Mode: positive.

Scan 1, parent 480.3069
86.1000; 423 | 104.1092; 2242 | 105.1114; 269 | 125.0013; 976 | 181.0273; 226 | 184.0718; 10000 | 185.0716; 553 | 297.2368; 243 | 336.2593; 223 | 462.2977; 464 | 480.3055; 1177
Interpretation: Tentatively the lipid LPC 15:1 (C23H46NO7P, [M+H]+). RT = 6.5 min.
Assigned peaks: m/z 480.3055 C23H47NO7P+ (precursor) | m/z 462.2977 C23H45NO6P+ (loss of H2O) | m/z 184.0718 C5H15NO4P+ | m/z 125.0013 C2H6O4P+

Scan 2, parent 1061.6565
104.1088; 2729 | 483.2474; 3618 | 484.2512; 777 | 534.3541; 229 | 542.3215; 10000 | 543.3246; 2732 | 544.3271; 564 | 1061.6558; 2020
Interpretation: Ion formula probably C52H100N2NaO14P2+. Much of the strong signal is not assigned to this ion. RT = 6.9 min

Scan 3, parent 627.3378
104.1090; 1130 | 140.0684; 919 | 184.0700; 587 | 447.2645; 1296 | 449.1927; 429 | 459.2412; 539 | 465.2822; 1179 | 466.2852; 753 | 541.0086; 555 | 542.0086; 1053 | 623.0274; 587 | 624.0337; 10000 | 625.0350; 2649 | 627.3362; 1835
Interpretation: C30H52NaO12+; most likely C30H52O12 as [M+Na]+. No structure assigned. Much of the strong signal is not assigned to this ion. RT = 7.1 min

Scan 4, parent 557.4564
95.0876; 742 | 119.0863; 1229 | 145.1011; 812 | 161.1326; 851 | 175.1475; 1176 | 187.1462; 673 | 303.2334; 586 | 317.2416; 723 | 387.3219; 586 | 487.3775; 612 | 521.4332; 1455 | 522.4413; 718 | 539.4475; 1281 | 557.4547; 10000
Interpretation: Ion formula probably C36H61O4+. RT = 7.2 min.
Assigned peaks: m/z 557.4547 C36H61O4+ (precursor) | m/z 539.4475 C36H59O3+ (loss of H2O) | m/z 521.4332 C36H57O2+ (loss of 2 H2O) | m/z 487.3775 C31H51O4+ (loss of C5H10) | m/z 387.3219 C26H43O2+ | m/z 303.2334 C20H31O2+ | m/z 187.1462 C14H19+ | m/z 175.1475 C13H19+ | m/z 161.1326 C12H17+ | m/z 145.1011 C11H13+ | m/z 119.0863 C9H11+

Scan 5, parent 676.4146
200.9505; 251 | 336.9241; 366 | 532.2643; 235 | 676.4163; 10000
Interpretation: Ion formula probably C34H63NO10P+. This scan alone may not settle the call. RT = 8.3 min

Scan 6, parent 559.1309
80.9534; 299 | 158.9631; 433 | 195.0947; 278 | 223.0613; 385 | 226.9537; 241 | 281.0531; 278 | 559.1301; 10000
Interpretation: Likely siloxane background ion. This scan alone may not settle the call. RT = 9.1 min

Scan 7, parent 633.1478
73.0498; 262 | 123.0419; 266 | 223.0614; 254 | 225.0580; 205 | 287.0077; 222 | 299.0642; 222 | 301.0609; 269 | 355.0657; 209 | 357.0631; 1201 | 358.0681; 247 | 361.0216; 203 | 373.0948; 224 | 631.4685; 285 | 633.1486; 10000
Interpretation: Likely siloxane background ion. This scan alone may not settle the call. RT = 9.7 min

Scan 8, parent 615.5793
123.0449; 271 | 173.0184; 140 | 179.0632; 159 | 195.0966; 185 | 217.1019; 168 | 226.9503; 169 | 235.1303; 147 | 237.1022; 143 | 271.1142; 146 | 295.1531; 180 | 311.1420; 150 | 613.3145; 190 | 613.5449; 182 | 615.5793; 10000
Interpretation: Ion formula probably C38H76N2NaO2+. Another ion of the same compound would help confirm this. RT = 12.5 min

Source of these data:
Source given for the study: food metagenome
MS platform: maXis
Preparation in this study: Ethanol extraction; C18 reversed-phase UPLC with Bruker maXis Impact QTOF mass spectrometry.
Sample metadata: material: food; extract: ethanol; method: C18 RP-UPLC, Bruker maXis Impact QTOF
Data set: ONR - Human Diet - QTOF
Tags: food
